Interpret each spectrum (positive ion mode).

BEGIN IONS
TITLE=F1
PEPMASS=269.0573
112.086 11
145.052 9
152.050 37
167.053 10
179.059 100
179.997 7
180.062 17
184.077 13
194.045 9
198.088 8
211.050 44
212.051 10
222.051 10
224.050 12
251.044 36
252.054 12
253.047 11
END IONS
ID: [M+H]+ of C14H8N2O4; probably Phenazine-1,6-dicarboxylic acid, O=C(O)c1cccc2nc3c(C(=O)O)cccc3nc12 or a near isomer. Eluted at 183 s.
Assigned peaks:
- 152.050: C11H6N+ (C3H3NO4 lost)
- 179.059: C12H7N2+ (C2H2O4 lost)
- 211.050: C12H7N2O2+ (C2H2O2 lost)
Candidates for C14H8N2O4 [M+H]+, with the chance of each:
- Phenazine-1,6-dicarboxylic acid, O=C(O)c1cccc2nc3c(C(=O)O)cccc3nc12: 0.36
- phenazine-1,4-dicarboxylic acid, O=C(O)c1ccc(C(=O)O)c2nc3ccccc3nc12: 0.05
- phenazine-1,9-dicarboxylic acid, O=C(O)c1cccc2nc3cccc(C(=O)O)c3nc12: 0.04
- not listed: 0.55

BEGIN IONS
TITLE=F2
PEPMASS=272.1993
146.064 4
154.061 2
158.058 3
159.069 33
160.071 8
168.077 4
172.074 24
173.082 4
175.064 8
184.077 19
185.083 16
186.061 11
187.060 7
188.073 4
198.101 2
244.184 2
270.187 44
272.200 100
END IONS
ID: Likely formula C18H25NO ([M+H]+, ion C18H26NO+). Eluted at 279 s.

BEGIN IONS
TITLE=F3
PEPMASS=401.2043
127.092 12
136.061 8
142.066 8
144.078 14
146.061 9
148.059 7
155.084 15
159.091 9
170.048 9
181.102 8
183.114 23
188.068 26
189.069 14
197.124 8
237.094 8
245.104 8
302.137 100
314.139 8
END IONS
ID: Likely formula C17H28N4O7 ([M+H]+, ion C17H29N4O7+). Likely class: Polypeptides. A better scan would help confirm this. Eluted at 105 s.
Assigned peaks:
- 136.061: C4H10NO4+
- 142.066: C10H8N+
- 146.061: C9H8NO+
- 159.091: C10H11N2+
- 181.102: C14H13+
- 183.114: C9H15N2O2+
- 189.069: C15H9+
- 197.124: C5H17N4O4+
- 237.094: C9H17O7+ (C8H12N4 lost)
- 302.137: C12H20N3O6+ (C5H9NO lost)
Candidates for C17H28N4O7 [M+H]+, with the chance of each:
- CC(C)C(N)C(=O)N1CCCC1C(=O)NCC(=O)NC(CCC(=O)O)C(=O)O (in silico): 0.18
- not listed: 0.82

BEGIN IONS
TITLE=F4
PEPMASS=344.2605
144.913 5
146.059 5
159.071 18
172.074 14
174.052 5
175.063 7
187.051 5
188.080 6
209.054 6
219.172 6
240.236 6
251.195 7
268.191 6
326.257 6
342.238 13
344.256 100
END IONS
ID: Composition C22H34NO2+; not identified further. A better scan would help confirm this. Eluted at 346 s.

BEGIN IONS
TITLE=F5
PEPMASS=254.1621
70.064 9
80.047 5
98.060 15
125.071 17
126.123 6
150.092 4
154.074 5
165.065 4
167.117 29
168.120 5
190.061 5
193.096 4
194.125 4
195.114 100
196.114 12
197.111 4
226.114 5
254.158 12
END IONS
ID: Tentatively Verpacamide A, NC(N)=NCCCC1NC(=O)C2CCCN2C1=O or a related isomer (C11H19N5O2, [M+H]+). Likely class: Carboxylic acids and derivatives. Eluted at 50 s.
Assigned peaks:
- 70.064: C4H8N+ (C7H12N4O2 lost)
- 98.060: C5H8NO+ (C6H12N4O lost)
- 125.071: C6H9N2O+ (C5H11N3O lost)
- 165.065: C8H9N2O2+ (C3H11N3 lost)
- 167.117: C9H15N2O+ (C2H5N3O lost)
- 195.114: C10H15N2O2+ (CH5N3 lost)
- 254.158: precursor
Candidates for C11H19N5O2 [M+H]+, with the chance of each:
- Verpacamide A, NC(N)=NCCCC1NC(=O)C2CCCN2C1=O: 0.66
- not listed: 0.34

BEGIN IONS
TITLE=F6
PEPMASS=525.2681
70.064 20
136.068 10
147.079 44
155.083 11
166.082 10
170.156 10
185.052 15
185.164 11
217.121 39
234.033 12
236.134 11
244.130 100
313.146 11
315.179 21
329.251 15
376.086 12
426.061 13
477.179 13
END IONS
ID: Likely formula C23H36N6O8 ([M+H]+, ion C23H37N6O8+). Likely class: Polypeptides. A better scan would help confirm this. Eluted at 136 s.
Assigned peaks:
- 70.064: C4H8N+
- 166.082: C4H12N3O4+
- 185.164: C10H21N2O+
- 236.134: C7H18N5O4+
- 244.130: C10H18N3O4+

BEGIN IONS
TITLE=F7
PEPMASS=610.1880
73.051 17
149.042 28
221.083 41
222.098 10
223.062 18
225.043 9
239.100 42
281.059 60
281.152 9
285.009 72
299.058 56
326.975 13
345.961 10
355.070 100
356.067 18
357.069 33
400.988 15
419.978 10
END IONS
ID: Likely siloxane background ion. A better scan would help confirm this. Eluted at 498 s.

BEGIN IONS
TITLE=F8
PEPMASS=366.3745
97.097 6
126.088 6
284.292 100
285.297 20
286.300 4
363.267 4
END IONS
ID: Tentatively N-cyclohexyloctadecanamide, CCCCCCCCCCCCCCCCCC(=O)NC1CCCCC1 or a related isomer (C24H47NO, [M+H]+). Eluted at 440 s.
Assigned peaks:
- 284.292: C18H38NO+ (C6H10 lost)
Candidates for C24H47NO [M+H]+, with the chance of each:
- N-cyclohexyloctadecanamide, CCCCCCCCCCCCCCCCCC(=O)NC1CCCCC1: 0.66
- not listed: 0.34

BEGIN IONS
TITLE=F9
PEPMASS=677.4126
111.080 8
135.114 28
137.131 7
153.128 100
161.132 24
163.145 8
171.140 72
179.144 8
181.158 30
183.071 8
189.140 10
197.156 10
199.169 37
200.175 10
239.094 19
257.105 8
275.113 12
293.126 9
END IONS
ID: Tentative composition C34H61O13+. A better scan would help confirm this. Eluted at 315 s.
Assigned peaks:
- 111.080: C7H11O+
- 137.131: C10H17+
- 153.128: C10H17O+
- 161.132: C12H17+
- 179.144: C12H19O+
- 181.158: C12H21O+
- 199.169: C12H23O2+
- 239.094: C12H15O5+
- 275.113: C12H19O7+
- 293.126: C12H21O8+
Candidates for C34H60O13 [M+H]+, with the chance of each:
- CCCCCC=CCCC(CC(=O)OC(CCCCCCC)CC(=O)O)OC1OC(C)C(O)C(O)C1OC1OC(C)C(O)C(O)C1O: 0.19
- CCCCCCC=CCC(CC(=O)O)OC(=O)CC(CCCCCCC)OC1OC(C)C(O)C(O)C1OC1OC(C)C(O)C(O)C1O: 0.10
- not listed: 0.71

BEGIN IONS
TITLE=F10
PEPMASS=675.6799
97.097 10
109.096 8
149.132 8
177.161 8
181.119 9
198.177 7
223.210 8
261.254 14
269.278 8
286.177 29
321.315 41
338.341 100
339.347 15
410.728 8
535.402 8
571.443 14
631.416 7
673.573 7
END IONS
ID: Composition C44H87N2O2+; not identified further. A better scan would help confirm this. Eluted at 426 s.
Assigned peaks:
- 149.132: C11H17+
- 177.161: C8H21N2O2+
- 261.254: C14H33N2O2+
- 321.315: C22H41O+
- 338.341: C22H44NO+

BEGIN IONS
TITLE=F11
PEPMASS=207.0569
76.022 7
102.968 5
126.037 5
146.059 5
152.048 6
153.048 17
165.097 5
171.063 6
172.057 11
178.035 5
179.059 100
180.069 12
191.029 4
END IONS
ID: Tentative composition C13H7N2O+. A better scan would help confirm this. Eluted at 207 s.
Assigned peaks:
- 152.048: C11H6N+ (C2HNO lost)
- 179.059: C12H7N2+ (CO lost)
Candidates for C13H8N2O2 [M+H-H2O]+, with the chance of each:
- phenazine-1-carboxylic acid, O=C(O)c1cccc2nc3ccccc3nc12: 0.30
- phenazin-1-yl formate, O=COc1cccc2nc3ccccc3nc12: 0.04
- not listed: 0.66

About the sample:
Organism: Pseudomonas aeruginosa
Acquired on: microTOF LC
Genotype: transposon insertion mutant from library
Extract: ethyl acetate/methanol
Strain: PA14
Study: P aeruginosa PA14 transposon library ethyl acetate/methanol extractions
Tags: proteomics
